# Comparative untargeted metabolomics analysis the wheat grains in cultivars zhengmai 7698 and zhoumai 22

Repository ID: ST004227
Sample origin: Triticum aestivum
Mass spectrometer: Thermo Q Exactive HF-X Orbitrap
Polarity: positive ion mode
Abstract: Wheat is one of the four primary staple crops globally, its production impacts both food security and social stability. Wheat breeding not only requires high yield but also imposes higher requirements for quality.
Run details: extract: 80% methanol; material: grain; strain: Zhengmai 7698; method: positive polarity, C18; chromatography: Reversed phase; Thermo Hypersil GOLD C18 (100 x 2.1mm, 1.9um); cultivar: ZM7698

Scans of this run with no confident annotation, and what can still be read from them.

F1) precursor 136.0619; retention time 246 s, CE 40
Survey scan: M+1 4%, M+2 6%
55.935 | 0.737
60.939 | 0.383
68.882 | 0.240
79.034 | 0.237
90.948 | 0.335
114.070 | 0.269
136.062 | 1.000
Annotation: Tentative composition C5H6N5+. Possibly formed in the source. Much of the strong signal is not assigned to this ion.

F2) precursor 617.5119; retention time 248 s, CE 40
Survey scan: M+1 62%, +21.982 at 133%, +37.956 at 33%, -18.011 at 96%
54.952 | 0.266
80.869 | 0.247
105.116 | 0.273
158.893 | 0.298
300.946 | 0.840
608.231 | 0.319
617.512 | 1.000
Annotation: Likely inorganic or metal-containing ion. Confidence 0.65.

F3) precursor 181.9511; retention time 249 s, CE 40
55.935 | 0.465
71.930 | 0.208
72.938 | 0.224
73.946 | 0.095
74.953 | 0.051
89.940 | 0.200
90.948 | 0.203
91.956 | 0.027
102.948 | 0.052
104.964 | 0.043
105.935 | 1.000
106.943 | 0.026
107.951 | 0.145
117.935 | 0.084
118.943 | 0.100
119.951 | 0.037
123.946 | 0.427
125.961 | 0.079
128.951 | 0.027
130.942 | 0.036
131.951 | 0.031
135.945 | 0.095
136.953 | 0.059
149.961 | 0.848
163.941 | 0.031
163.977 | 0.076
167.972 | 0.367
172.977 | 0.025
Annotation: Likely inorganic or metal-containing ion. Confidence 0.80. The spectrum may be mixed.

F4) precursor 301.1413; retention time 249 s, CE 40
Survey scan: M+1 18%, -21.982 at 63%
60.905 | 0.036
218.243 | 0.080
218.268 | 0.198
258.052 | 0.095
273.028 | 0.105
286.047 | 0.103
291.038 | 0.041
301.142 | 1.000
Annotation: Ion formula C16H22NaO4+; adduct and structure open. This ion alone may not settle the call.

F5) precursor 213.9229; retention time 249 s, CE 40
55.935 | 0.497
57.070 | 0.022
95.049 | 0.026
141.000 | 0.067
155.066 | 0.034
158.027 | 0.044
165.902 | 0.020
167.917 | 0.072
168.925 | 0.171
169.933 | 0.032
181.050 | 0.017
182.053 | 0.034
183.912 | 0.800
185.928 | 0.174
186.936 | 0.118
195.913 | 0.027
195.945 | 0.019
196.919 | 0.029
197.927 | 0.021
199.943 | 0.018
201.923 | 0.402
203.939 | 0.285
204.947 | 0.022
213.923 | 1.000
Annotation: Likely inorganic or metal-containing ion. Confidence 0.80.

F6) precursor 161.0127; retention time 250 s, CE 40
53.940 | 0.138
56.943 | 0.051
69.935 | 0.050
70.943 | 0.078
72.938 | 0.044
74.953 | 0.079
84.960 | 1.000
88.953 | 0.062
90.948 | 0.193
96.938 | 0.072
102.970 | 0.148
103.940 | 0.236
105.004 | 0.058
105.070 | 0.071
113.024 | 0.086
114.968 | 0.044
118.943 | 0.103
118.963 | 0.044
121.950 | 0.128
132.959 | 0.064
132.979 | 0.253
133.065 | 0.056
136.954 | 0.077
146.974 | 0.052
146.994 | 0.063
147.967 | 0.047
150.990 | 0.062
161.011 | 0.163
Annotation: Likely inorganic or metal-containing ion. Confidence 0.80. The spectrum may be mixed.

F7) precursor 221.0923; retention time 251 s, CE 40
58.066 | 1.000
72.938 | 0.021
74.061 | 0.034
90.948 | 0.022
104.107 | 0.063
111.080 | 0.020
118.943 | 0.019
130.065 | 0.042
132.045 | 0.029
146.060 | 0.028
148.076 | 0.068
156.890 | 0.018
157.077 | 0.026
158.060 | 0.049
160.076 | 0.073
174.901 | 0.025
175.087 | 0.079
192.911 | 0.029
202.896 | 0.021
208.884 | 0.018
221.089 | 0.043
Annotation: Ion C11H13N2O3+, likely [M+H]+ of C11H12N2O3; structure open. Confidence 0.85. The spectrum may be mixed.
Peaks:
- m/z 175.087 C10H11N2O+
- m/z 160.076 C10H10NO+
- m/z 158.060 C10H8NO+
- m/z 148.076 C9H10NO+
- m/z 130.065 C9H8N+
- m/z 58.066 C3H8N+
Candidates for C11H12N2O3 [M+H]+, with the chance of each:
- Oxindolylalanine, NC(CC1C(=O)Nc2ccccc21)C(=O)O 0.30
- 5-hydroxy-l-tryptophan, NC(Cc1c[nH]c2ccc(O)cc12)C(=O)O 0.15
- O=C(O)C1CC2c3ccccc3NOC2N1 0.03
- none of these 0.52

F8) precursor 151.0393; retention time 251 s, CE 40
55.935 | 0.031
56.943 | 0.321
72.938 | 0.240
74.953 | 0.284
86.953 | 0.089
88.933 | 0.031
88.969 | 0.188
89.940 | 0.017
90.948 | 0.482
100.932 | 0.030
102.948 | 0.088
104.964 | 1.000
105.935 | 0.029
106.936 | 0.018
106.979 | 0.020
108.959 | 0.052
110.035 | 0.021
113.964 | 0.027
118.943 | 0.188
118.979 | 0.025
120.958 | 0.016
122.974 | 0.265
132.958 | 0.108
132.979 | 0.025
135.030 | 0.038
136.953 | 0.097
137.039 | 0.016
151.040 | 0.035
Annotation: Likely inorganic or metal-containing ion. Confidence 0.80. The spectrum may be mixed.
